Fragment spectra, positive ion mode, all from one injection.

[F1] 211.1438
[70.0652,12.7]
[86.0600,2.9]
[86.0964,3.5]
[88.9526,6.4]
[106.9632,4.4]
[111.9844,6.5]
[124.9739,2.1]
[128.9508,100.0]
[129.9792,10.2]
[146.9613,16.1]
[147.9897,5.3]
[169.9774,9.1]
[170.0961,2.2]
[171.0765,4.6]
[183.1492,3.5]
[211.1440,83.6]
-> The ion is C11H19N2O2+. tR 1195 s.

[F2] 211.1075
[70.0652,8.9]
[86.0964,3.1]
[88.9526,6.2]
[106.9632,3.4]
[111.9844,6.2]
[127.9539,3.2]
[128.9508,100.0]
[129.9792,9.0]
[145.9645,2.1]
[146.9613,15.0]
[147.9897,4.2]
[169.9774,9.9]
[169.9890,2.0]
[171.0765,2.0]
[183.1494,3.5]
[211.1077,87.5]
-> Best ion formula, uncertain: C10H15N2O3+. This spectrum alone may not be enough to confirm it. tR 1193 s.

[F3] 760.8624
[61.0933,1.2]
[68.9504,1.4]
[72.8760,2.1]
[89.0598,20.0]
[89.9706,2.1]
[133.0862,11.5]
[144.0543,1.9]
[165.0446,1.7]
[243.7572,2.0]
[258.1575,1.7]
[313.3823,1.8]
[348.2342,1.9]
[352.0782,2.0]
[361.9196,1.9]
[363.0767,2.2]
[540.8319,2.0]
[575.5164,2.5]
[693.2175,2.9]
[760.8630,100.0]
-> Small ions: 133.0862 C6H13O3+, 89.0598 C4H9O2+. Commonly read as 133.0862 (polyethylene glycol unit), 89.0598 (polyethylene glycol unit), though other structures fit. tR 1007 s.

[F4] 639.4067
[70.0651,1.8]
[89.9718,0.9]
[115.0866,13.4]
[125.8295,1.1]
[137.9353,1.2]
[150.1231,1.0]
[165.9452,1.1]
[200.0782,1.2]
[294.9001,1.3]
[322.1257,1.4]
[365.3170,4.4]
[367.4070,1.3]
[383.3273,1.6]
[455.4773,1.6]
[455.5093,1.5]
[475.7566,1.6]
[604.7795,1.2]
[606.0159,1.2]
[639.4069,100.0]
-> Small ions: 150.1231 C5H16N3O2+, 115.0866 C5H11N2O+, 70.0651 C4H8N+. tR 817 s.

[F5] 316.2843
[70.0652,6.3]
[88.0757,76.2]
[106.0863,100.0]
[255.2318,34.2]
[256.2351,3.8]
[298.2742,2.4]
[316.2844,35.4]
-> [M+H]+ of C18H37NO3; a weak lead is N,N-bis(2-hydroxyethyl)tetradecanamide, CCCCCCCCCCCCCC(=O)N(CCO)CCO or something close to it. Class: Fatty Acyls. Confidence 0.62. tR 792 s.
Candidates for C18H37NO3 [M+H]+, with the chance of each: N,N-bis(2-hydroxyethyl)tetradecanamide, CCCCCCCCCCCCCC(=O)N(CCO)CCO, p=0.62; none of these, p=0.38
Peak assignments: 316.2844 C18H38NO3+ precursor; 255.2318 C16H31O2+ (loss of C2H7NO); 106.0863 C4H12NO2+; 88.0757 C4H10NO+; 70.0652 C4H8N+

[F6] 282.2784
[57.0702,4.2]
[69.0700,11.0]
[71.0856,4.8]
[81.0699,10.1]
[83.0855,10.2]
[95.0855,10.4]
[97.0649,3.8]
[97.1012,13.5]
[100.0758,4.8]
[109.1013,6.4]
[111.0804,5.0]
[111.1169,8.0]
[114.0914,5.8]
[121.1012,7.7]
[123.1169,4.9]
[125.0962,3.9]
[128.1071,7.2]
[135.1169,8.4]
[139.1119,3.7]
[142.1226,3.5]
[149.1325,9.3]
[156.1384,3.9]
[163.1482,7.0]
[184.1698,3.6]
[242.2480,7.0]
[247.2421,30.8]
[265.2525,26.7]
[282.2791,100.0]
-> A weak lead: FA 18:1 amide, C18H35NO, [M+H]+. Confidence 0.51. tR 988 s.
Peak assignments: 282.2791 C18H36NO+ precursor; 265.2525 C18H33O+ (loss of NH3); 247.2421 C18H31+ (loss of H2O + NH3); 242.2480 C15H32NO+ (loss of C3H4); 184.1698 C11H22NO+ (loss of C7H14); 156.1384 C9H18NO+; 149.1325 C11H17+; 142.1226 C8H16NO+; 139.1119 C9H15O+; 135.1169 C10H15+; 128.1071 C7H14NO+; 125.0962 C8H13O+; 123.1169 C9H15+; 121.1012 C9H13+; 114.0914 C6H12NO+; 111.1169 C8H15+; 111.0804 C7H11O+; 109.1013 C8H13+; 100.0758 C5H10NO+; 97.1012 C7H13+; 97.0649 C6H9O+; 95.0855 C7H11+; 83.0855 C6H11+; 81.0699 C6H9+; 71.0856 C5H11+; 69.0700 C5H9+; 57.0702 C4H9+

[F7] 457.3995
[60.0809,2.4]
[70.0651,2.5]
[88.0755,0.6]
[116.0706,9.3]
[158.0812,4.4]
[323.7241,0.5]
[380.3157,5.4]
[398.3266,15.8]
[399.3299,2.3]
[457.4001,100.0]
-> Neutral losses: C3H9N to 398.3266. Ranked ion formulas (unconfirmed): C26H53N2O4+ (score 0.78, explains 87%). Top candidate: [M+H]+ of C26H52N2O4. Assuming C26H53N2O4+: fragments: 398.3266 C23H44NO4+, 380.3157 C23H42NO3+, 158.0812 C7H12NO3+, 116.0706 C5H10NO2+, 70.0651 C4H8N+, 60.0809 C3H10N+. tR 797 s.

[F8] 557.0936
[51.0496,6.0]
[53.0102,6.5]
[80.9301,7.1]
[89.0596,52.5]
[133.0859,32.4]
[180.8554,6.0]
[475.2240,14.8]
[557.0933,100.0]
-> Small ions: 133.0859 C6H13O3+, 89.0596 C4H9O2+. Commonly read as 133.0859 (polyethylene glycol unit), 89.0596 (polyethylene glycol unit), though other structures fit. Ranked ion formulas (unconfirmed): C26H21O14+ (score 0.13, explains 48%). tR 1068 s.

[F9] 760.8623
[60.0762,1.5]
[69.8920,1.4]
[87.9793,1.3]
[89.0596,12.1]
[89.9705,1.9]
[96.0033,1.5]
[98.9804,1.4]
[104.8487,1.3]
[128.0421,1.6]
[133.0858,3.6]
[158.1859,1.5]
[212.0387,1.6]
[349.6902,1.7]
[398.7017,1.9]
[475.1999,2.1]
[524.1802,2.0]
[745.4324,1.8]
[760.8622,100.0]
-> Small ions: 133.0858 C6H13O3+, 89.0596 C4H9O2+. Commonly read as 133.0858 (polyethylene glycol unit), 89.0596 (polyethylene glycol unit), though other structures fit. tR 1038 s.

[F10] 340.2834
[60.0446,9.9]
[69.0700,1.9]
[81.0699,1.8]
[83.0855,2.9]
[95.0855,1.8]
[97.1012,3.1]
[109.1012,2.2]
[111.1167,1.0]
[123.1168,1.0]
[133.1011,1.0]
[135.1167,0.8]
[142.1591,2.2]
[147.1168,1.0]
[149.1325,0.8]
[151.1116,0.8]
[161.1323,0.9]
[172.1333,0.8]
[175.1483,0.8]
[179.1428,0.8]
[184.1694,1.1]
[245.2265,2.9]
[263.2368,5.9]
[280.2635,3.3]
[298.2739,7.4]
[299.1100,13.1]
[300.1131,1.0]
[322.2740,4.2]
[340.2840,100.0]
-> Best ion formula, uncertain: C20H38NO3+. Confidence 0.53. tR 849 s.
Peak assignments: 340.2840 C20H38NO3+ precursor; 322.2740 C20H36NO2+ (loss of H2O); 298.2739 C18H36NO2+ (loss of C2H2O); 280.2635 C18H34NO+ (loss of C2H4O2); 263.2368 C18H31O+ (loss of C2H7NO2); 245.2265 C18H29+ (loss of C2H9NO3); 184.1694 C11H22NO+; 179.1428 C12H19O+; 175.1483 C13H19+; 172.1333 C9H18NO2+; 161.1323 C12H17+; 151.1116 C10H15O+; 149.1325 C11H17+; 147.1168 C11H15+; 142.1591 C9H20N+; 135.1167 C10H15+; 133.1011 C10H13+; 123.1168 C9H15+; 111.1167 C8H15+; 109.1012 C8H13+; 97.1012 C7H13+; 95.0855 C7H11+; 83.0855 C6H11+; 81.0699 C6H9+; 69.0700 C5H9+; 60.0446 C2H6NO+

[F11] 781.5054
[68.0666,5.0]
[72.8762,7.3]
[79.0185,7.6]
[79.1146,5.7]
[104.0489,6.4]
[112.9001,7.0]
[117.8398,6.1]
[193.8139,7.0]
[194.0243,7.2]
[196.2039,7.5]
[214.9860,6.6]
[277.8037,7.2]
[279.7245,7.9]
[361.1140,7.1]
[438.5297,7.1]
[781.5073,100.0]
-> Best ion formula, uncertain: C38H78KO13+. Another ion of the same compound would help confirm this. tR 982 s.

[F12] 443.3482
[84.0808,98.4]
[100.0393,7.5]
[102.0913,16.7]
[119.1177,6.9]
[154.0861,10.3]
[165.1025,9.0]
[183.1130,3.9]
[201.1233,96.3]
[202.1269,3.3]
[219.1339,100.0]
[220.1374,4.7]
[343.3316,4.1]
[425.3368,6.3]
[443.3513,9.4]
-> Likely formula C24H46N2O5 ([M+H]+, ion C24H47N2O5+). Confidence 0.71. tR 813 s.
Peak assignments: 443.3513 C24H47N2O5+ precursor; 425.3368 C24H45N2O4+ (loss of H2O); 343.3316 C20H43N2O2+; 219.1339 C9H19N2O4+; 201.1233 C9H17N2O3+; 165.1025 C9H13N2O+; 154.0861 C8H12NO2+; 119.1177 C5H15N2O+; 102.0913 C5H12NO+; 100.0393 C4H6NO2+; 84.0808 C5H10N+

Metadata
Sample origin: Micromonospora chokoriensis
MS platform: Q Exactive
Sample: medium: A1 agar; extract: Bligh and Dyer extraction, lower layer, methanol reconstituted; method: Q Exactive
Study: Micromonospora DesFerrioxamines
